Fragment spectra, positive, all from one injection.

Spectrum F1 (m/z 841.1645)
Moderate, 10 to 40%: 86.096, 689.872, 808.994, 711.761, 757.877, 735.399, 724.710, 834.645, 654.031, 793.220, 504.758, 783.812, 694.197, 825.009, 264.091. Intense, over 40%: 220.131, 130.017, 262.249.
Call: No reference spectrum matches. Formula: undetermined. The spectrum may be mixed. tR 10.2 min. Collision energy 15.

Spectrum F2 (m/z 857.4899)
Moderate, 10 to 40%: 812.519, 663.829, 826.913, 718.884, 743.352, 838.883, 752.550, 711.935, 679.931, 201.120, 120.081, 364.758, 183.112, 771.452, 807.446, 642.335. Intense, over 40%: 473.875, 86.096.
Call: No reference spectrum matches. Formula: undetermined. The spectrum may be mixed. tR 10.1 min. Collision energy 15.

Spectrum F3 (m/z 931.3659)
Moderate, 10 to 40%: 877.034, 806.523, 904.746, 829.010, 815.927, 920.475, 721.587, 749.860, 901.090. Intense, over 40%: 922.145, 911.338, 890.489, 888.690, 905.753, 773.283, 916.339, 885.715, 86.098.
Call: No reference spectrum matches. Formula: undetermined. The spectrum may be mixed. tR 10.0 min. Collision energy 15.

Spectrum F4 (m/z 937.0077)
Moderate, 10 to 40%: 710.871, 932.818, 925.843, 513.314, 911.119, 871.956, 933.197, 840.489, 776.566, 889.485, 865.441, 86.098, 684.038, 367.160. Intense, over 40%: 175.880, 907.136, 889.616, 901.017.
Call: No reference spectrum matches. Formula: undetermined. The spectrum may be mixed. tR 10.2 min. Collision energy 15.

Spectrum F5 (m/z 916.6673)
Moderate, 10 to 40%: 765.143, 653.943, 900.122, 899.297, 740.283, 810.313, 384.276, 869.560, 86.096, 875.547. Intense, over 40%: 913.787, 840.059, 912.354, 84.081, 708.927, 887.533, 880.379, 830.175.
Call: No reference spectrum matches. Formula: undetermined. The spectrum may be mixed. tR 9.6 min. Collision energy 15.

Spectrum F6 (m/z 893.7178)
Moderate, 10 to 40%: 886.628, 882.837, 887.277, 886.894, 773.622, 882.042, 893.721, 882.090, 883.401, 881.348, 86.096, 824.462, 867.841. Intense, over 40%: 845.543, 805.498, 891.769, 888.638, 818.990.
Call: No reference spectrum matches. Formula: undetermined. The spectrum may be mixed. tR 9.7 min. Collision energy 15.

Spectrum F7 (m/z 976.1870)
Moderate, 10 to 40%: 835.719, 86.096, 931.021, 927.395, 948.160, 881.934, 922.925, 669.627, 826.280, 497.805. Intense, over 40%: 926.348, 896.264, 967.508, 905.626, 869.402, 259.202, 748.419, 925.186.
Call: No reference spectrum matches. Formula: undetermined. Neutral losses: C2H4 to 948.160. The spectrum may be mixed. tR 10.0 min. Collision energy 15.

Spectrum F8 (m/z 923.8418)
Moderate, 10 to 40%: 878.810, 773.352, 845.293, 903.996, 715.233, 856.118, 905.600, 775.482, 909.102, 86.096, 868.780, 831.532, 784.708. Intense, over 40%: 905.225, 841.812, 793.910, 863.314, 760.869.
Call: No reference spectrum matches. Formula: undetermined. The spectrum may be mixed. tR 9.7 min. Collision energy 15.

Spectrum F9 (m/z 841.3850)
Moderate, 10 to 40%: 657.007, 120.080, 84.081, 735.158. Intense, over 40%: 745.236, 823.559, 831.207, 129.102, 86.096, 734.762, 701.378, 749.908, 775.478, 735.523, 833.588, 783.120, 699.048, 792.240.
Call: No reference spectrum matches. Formula: undetermined. The spectrum may be mixed. tR 9.8 min. Collision energy 15.

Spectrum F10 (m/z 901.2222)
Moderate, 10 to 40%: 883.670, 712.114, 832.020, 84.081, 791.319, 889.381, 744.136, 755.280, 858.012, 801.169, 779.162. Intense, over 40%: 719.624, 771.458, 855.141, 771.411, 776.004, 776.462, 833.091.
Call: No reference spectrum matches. Formula: undetermined. The spectrum may be mixed. tR 9.5 min. Collision energy 15.

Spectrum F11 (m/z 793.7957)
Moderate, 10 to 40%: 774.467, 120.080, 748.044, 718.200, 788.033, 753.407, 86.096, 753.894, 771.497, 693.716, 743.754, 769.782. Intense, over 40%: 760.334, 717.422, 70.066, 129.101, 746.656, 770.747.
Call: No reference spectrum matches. Formula: undetermined. The spectrum may be mixed. tR 9.6 min. Collision energy 15.

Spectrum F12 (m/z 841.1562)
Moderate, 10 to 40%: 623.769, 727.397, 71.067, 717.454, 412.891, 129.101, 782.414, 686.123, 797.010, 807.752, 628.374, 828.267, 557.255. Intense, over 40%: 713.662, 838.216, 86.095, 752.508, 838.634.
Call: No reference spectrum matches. Formula: undetermined. The spectrum may be mixed. tR 10.1 min. Collision energy 15.

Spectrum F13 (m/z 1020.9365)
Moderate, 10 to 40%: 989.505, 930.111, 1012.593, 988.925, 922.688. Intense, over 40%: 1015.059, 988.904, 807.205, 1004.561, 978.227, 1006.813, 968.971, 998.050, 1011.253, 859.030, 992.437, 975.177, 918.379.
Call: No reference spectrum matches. Formula: undetermined. Neutral losses: CH4O to 988.904. The spectrum may be mixed. tR 9.5 min. Collision energy 15.

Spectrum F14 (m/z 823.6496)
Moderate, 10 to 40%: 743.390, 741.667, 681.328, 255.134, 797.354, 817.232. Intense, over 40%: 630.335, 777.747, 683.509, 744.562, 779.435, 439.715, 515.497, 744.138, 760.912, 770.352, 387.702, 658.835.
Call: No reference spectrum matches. Formula: undetermined. The spectrum may be mixed. tR 10.3 min. Collision energy 15.

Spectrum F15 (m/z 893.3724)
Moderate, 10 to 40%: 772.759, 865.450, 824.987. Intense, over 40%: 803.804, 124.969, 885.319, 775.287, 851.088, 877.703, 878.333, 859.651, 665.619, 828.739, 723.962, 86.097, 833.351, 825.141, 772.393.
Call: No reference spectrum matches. Formula: undetermined. Neutral losses: C2H4O2 to 833.351. The spectrum may be mixed. tR 10.2 min. Collision energy 15.

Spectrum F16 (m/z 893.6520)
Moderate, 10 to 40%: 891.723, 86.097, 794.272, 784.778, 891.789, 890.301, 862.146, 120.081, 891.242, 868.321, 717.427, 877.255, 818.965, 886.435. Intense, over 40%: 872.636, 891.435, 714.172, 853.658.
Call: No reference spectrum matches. Formula: undetermined. The spectrum may be mixed. tR 9.6 min. Collision energy 15.

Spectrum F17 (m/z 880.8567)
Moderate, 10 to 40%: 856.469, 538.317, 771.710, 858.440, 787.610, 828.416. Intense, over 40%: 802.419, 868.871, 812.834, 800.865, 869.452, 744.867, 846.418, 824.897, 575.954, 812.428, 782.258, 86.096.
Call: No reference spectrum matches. Formula: undetermined. The spectrum may be mixed. tR 9.8 min. Collision energy 15.

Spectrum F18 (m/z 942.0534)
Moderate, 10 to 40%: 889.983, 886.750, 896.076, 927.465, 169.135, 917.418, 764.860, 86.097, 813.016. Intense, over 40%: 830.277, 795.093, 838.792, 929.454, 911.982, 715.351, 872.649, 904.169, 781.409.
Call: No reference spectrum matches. Formula: undetermined. The spectrum may be mixed. tR 9.6 min. Collision energy 15.

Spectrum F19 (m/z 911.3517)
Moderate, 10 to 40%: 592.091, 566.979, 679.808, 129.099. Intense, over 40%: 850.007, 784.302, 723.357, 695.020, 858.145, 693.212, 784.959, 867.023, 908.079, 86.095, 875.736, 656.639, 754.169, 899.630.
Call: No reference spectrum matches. Formula: undetermined. The spectrum may be mixed. tR 10.0 min. Collision energy 15.

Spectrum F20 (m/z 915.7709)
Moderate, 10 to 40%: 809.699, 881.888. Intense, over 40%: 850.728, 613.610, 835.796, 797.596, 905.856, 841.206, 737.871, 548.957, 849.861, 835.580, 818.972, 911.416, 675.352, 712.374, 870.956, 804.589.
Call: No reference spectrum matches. Formula: undetermined. Neutral losses: HPO3 to 835.796. The spectrum may be mixed. tR 9.8 min. Collision energy 15.

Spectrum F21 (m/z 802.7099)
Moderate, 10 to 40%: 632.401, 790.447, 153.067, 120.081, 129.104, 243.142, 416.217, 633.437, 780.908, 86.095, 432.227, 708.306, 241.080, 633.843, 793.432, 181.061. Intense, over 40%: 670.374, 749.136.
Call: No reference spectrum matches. Formula: undetermined. The spectrum may be mixed. tR 10.0 min. Collision energy 15.

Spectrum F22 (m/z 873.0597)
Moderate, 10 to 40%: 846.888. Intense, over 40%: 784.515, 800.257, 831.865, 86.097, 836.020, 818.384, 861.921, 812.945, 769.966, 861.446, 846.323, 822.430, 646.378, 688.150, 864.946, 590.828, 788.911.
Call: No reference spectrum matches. Formula: undetermined. The spectrum may be mixed. tR 9.8 min. Collision energy 15.

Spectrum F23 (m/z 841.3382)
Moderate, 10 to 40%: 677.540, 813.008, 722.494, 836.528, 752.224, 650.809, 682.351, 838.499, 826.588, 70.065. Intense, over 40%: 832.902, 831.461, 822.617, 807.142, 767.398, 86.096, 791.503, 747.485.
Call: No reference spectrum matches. Formula: undetermined. The spectrum may be mixed. tR 9.9 min. Collision energy 15.

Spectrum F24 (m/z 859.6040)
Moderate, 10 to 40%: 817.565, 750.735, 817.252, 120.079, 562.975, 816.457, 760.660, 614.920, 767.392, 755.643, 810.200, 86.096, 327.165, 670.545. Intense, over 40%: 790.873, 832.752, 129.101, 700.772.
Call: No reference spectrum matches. Formula: undetermined. The spectrum may be mixed. tR 9.7 min. Collision energy 15.

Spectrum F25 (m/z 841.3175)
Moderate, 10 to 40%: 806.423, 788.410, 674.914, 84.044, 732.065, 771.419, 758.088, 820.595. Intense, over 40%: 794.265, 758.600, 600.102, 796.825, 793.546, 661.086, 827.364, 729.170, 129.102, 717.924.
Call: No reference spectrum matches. Formula: undetermined. The spectrum may be mixed. tR 10.1 min. Collision energy 15.

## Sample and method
MS platform: Waters SYNAPT G2-S
